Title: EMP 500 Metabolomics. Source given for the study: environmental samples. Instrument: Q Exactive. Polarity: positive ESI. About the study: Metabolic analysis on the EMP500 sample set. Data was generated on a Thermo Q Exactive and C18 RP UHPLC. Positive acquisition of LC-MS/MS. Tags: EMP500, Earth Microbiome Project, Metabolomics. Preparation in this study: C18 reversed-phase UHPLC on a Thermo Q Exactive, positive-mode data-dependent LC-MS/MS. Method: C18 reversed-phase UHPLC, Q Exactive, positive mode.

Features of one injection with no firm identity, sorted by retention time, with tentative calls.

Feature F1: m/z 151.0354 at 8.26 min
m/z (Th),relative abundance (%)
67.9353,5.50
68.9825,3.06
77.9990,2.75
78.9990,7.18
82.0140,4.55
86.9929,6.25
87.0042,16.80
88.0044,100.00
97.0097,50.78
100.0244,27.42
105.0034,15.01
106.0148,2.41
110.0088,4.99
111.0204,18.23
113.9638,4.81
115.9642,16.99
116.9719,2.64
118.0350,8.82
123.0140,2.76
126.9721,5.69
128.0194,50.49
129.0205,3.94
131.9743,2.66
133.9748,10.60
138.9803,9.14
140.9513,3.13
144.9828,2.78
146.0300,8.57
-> Likely magnesium adduct ion: MgC5H7N2O2+. A better scan would help confirm this. Estimated probability 0.79.

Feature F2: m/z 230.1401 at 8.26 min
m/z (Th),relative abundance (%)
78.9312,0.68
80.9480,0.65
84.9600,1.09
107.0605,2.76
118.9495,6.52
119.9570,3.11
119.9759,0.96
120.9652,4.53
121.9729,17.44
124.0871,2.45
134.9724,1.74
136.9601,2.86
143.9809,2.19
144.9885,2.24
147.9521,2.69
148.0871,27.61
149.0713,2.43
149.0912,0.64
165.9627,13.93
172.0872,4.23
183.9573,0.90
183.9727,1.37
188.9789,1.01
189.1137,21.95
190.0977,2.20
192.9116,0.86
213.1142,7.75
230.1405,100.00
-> Precursor loses NH3 to 213.1142. Best ion formula, uncertain: C12H16N5+. Estimated probability 0.60.

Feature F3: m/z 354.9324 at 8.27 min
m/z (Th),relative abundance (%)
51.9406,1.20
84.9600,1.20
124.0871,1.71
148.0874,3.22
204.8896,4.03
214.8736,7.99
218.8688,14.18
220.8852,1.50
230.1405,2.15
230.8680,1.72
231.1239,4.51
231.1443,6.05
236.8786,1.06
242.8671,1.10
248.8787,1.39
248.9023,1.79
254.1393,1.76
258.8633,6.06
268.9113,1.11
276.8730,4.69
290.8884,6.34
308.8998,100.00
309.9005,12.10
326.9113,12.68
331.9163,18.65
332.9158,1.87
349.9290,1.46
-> Reads as inorganic or metal-containing ion. Estimated probability 0.80.

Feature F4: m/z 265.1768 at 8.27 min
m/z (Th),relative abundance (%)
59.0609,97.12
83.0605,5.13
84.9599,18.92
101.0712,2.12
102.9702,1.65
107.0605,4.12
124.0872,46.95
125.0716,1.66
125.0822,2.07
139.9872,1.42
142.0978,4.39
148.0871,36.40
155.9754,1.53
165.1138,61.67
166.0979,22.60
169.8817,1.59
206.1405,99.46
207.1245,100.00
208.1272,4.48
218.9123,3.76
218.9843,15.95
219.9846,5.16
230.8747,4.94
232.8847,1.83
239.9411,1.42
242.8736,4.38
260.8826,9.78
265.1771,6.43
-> Best ion formula, uncertain: C12H21N6O+. This ion alone may not settle the call. Estimated probability 0.63.

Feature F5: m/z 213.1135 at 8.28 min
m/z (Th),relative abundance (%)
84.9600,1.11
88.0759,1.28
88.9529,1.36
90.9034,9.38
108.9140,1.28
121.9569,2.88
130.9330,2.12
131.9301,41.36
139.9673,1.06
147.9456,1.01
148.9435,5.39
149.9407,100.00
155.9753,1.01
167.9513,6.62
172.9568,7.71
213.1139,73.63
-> Reads as inorganic or metal-containing ion. Estimated probability 0.80.

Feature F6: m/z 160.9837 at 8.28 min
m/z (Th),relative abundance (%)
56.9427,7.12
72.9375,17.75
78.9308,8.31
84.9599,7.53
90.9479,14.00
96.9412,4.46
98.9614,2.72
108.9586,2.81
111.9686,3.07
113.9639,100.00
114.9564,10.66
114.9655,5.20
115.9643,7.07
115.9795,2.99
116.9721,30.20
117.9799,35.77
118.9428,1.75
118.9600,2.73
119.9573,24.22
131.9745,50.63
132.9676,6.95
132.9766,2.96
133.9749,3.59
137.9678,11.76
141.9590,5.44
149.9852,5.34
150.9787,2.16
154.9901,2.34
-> Reads as inorganic or metal-containing ion. Estimated probability 0.80.

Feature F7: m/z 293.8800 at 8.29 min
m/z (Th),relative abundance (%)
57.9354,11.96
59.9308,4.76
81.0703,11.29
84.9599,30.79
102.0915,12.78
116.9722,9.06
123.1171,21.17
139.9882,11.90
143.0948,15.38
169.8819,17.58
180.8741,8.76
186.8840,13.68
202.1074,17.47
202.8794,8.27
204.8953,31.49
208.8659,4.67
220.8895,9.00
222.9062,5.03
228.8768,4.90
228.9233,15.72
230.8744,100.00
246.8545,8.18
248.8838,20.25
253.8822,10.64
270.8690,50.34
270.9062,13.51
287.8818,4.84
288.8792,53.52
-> Reads as inorganic or metal-containing ion. Estimated probability 0.80.

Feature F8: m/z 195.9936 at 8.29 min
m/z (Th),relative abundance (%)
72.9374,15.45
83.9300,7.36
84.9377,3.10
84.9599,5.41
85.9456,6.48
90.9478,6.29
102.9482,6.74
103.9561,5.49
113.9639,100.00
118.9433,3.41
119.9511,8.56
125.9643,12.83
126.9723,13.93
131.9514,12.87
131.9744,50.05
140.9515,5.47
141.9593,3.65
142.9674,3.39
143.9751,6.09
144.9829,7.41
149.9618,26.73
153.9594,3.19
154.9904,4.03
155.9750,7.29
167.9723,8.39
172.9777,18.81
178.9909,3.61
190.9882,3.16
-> Reads as inorganic or metal-containing ion. Estimated probability 0.80.
